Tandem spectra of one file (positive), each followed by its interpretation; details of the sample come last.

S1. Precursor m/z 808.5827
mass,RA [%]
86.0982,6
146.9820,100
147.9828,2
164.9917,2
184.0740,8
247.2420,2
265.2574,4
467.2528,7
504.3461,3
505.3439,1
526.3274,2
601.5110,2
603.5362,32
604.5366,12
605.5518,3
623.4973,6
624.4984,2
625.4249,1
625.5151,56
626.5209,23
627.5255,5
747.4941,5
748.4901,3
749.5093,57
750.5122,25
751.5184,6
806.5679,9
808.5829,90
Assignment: Ion C44H84NNaO8P+, likely [M+Na]+ of C44H84NO8P; structure open. Class: Glycerophospholipids. Eluted at 567 s.

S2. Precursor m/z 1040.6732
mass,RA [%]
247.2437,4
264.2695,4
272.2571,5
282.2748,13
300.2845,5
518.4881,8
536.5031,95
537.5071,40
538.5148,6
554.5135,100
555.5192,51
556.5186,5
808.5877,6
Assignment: Tentative composition C52H98NO19+. Much of the strong signal is not assigned to this ion. Eluted at 570 s.

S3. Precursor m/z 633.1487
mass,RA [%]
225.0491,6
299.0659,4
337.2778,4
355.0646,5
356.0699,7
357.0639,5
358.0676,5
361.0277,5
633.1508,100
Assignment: Likely siloxane background ion. This scan alone may not settle the call. Eluted at 572 s.

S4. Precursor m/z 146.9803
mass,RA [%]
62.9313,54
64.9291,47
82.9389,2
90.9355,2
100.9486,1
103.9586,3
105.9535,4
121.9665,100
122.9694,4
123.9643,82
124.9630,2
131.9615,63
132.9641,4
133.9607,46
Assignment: Likely inorganic or metal-containing ion. Eluted at 576 s.

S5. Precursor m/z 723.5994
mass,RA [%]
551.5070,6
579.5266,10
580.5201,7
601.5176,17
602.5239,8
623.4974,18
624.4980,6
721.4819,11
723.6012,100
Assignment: Tentative composition C44H80N2NaO4+. Another ion of the same compound would help confirm this. Eluted at 577 s.

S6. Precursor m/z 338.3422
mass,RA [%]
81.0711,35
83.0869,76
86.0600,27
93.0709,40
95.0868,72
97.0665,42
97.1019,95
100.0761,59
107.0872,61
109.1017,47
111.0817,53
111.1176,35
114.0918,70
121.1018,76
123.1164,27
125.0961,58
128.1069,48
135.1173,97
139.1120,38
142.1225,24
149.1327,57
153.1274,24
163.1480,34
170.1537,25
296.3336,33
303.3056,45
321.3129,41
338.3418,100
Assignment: Ion C22H44NO+, likely [M+H]+ of C22H43NO; structure open. Class: Fatty Acyls. Eluted at 585 s.

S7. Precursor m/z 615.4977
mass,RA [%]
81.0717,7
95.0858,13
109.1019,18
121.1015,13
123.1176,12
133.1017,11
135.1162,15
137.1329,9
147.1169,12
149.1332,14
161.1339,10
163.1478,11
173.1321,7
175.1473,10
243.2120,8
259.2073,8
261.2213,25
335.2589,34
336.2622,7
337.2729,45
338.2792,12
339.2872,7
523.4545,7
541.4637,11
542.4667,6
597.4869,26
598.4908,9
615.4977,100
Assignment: Composition C39H67O5+; not identified further. Class: Glycerolipids. Eluted at 596 s.

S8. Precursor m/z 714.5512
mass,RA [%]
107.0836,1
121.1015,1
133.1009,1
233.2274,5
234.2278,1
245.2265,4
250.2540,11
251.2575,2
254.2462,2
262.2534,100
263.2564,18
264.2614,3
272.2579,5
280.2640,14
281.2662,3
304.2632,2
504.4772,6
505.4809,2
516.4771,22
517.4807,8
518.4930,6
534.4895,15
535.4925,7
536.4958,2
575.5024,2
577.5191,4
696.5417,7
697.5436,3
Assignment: Fragments: 534.4895 C34H64NO3+, 280.2640 C18H34NO+, 262.2534 C18H32N+, 250.2540 C17H32N+. A weak lead: HexCer 34:2;O3, C40H75NO9, [M+H]+. Eluted at 596 s.

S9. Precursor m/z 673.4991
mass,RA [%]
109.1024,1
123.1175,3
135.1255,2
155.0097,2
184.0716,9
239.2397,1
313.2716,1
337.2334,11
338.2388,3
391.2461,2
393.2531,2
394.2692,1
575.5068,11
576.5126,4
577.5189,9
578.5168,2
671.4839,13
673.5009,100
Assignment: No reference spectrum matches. No formula scored well. By mass alone: 123.1175 C9H15+, 109.1024 C8H13+. Eluted at 601 s.

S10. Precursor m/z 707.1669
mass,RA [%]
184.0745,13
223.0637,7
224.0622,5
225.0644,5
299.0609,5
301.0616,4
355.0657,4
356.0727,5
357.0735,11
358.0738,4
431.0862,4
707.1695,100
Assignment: Likely siloxane background ion. This scan alone may not settle the call. Eluted at 603 s.

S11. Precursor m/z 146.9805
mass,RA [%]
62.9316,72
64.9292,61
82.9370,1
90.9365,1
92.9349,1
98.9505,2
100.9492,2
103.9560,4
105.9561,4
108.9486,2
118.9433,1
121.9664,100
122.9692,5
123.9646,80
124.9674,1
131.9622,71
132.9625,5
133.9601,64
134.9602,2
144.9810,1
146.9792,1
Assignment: Likely inorganic or metal-containing ion. Eluted at 607 s.

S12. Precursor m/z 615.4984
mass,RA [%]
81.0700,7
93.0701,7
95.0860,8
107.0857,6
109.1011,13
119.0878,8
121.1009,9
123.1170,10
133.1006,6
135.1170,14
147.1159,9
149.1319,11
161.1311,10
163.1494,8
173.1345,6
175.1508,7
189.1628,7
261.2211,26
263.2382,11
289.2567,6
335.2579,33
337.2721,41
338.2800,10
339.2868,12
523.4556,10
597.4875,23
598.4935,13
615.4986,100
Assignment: Composition C39H67O5+; not identified further. This scan alone may not settle the call. Eluted at 629 s.

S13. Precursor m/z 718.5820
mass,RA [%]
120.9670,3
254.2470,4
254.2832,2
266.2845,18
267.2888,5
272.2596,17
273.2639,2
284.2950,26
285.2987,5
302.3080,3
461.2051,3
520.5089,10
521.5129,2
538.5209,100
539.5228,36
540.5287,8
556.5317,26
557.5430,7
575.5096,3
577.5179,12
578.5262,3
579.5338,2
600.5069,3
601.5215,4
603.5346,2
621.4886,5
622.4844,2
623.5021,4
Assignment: A weak lead: HexCer 34:0;O3, C40H79NO9, [M+H]+. Eluted at 630 s.

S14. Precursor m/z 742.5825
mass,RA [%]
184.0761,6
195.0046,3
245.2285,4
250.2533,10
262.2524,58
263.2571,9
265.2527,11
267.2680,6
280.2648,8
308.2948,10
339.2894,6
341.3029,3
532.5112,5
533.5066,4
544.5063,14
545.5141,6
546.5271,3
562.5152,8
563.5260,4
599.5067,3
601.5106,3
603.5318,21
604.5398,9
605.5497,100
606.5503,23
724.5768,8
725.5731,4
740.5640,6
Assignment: Composition C42H80NO9+; not identified further. This scan alone may not settle the call. Eluted at 632 s.

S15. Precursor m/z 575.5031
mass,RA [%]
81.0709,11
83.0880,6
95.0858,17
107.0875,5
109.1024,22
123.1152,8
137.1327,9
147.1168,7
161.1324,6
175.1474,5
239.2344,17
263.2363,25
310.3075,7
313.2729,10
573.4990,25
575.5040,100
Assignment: Tentative composition C37H67O4+. This scan alone may not settle the call. Eluted at 636 s.

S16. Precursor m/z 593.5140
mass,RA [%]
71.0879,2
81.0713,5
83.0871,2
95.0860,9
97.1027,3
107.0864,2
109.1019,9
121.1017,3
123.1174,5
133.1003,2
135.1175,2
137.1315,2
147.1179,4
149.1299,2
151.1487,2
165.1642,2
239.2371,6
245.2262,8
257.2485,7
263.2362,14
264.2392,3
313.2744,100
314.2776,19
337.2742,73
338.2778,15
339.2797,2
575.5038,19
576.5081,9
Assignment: Fragment formulas: 575.5038 C37H67O4+, 337.2742 C21H37O3+, 313.2744 C19H37O3+. Tentative composition C37H69O5+. Eluted at 637 s.

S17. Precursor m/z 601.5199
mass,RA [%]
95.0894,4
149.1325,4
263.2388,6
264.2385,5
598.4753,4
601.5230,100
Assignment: Tentative composition C39H69O4+. Eluted at 640 s.

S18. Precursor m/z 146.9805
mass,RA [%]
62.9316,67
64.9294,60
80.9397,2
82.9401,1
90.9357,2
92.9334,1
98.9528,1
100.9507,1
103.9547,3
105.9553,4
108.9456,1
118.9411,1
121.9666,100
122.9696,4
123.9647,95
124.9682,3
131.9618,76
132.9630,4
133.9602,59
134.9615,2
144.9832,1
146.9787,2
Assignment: Likely inorganic or metal-containing ion. Eluted at 640 s.

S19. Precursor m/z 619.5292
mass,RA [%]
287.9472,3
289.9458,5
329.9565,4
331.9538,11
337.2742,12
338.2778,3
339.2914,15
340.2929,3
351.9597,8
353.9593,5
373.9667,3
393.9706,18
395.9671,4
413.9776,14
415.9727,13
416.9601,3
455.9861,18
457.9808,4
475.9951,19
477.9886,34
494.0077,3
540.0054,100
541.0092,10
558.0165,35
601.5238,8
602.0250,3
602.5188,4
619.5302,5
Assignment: Tentative composition C39H71O5+. Much of the strong signal is not assigned to this ion. Eluted at 641 s.

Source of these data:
Source given for the study: food metagenome
Instrument: maXis
Extract: ethanol-water
Material: food
Method: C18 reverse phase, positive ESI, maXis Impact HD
Data set: GFOP - Food - Plate1-26;28
